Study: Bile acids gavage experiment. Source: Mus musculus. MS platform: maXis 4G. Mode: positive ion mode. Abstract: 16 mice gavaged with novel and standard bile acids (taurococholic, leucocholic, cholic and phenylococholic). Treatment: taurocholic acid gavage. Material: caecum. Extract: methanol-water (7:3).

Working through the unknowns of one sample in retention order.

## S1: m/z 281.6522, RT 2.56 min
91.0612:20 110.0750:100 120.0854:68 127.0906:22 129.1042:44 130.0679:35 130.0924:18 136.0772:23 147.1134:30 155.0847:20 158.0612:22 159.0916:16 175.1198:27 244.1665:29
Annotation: No confident formula. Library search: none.

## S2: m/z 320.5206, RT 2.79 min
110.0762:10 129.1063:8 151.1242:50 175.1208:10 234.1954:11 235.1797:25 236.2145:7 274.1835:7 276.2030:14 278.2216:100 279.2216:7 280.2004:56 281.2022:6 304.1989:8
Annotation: No confident formula. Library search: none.

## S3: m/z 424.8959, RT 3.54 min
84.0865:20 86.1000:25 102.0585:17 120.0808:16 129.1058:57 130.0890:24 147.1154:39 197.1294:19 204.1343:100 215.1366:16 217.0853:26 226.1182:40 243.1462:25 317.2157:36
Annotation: Small ions: 120.0808 C8H10N+. No confident formula. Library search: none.

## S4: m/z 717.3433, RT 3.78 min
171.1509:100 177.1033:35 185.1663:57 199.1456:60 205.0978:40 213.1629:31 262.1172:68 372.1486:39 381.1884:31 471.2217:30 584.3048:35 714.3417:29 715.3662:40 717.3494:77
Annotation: Small ions: 171.1509 C9H19N2O+. No confident formula. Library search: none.

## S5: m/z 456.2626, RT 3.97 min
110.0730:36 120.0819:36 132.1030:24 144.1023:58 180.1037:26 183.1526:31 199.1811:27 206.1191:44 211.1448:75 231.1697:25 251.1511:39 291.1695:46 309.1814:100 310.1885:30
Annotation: Small ions: 132.1030 C6H14NO2+, 120.0819 C8H10N+. No confident formula. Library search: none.

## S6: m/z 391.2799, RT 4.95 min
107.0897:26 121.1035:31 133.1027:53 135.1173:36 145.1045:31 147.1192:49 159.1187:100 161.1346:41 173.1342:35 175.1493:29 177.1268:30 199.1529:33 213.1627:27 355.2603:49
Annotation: Ion C24H39O4+, likely [M+H]+ of C24H38O4; structure open. Much of the strong signal is not assigned to this ion.

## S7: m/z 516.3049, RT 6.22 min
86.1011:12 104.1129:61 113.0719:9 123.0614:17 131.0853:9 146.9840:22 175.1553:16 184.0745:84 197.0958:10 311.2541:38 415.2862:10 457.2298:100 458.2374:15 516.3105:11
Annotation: Tentatively the lipid LPC 16:1 (C24H48NO7P, [M+Na]+). (p = 0.56).
Assigned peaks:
- 131.0853 C10H11+
- 146.9840 C4H4O4P+
- 197.0958 C14H13O+
- 311.2541 C17H36NaO3+
- 457.2298 C21H39NaO7P+ (loss of C3H9N)
- 516.3105 precursor

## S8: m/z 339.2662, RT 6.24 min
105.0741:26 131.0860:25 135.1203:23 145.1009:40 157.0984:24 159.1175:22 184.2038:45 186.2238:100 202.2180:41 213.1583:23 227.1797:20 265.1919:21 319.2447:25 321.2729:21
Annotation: Small ions: 159.1175 C12H15+, 131.0860 C10H11+. No confident formula. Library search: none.

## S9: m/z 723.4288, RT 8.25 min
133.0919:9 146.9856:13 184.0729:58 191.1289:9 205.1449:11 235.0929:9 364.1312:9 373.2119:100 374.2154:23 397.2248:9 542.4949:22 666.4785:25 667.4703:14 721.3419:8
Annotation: No confident formula. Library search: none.

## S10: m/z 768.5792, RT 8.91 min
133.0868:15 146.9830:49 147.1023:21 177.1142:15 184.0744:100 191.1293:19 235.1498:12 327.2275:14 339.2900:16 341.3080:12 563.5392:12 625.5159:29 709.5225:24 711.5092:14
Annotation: Best ion formula, uncertain: C44H83NO7P+. A better scan would help confirm this. (p = 0.71).
Assigned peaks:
- 147.1023 C7H15O3+
- 184.0744 C5H15NO4P+
- 191.1293 C9H19O4+
- 235.1498 C18H19+
- 327.2275 C15H36O5P+
- 339.2900 C21H39O3+
- 563.5392 C37H71O3+
- 709.5225 C41H74O7P+ (loss of C3H9N)

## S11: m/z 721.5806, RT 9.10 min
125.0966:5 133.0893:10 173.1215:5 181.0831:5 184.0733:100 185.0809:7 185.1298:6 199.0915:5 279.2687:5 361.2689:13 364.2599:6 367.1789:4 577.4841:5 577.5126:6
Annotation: Best ion formula, uncertain: C39H82N2O7P+. (p = 0.72).
Assigned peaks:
- 125.0966 C8H13O+
- 184.0733 C5H15NO4P+
- 185.0809 C9H13O4+
- 185.1298 C9H17N2O2+
- 279.2687 C19H35O+
- 364.2599 C18H39NO4P+

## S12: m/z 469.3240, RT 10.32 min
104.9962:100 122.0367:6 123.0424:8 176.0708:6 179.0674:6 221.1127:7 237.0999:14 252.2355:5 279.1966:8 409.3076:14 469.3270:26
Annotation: Neutral losses: C2H4O2 to 409.3076. Candidate ion formulas, none certain: C25H45N2O6+, score 0.23. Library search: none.

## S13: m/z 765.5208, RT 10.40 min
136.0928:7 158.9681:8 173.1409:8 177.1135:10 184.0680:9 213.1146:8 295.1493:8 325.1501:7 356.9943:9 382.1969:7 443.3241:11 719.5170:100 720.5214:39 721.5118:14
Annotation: Neutral losses: CH2O2 to 719.5170. No confident formula. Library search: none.
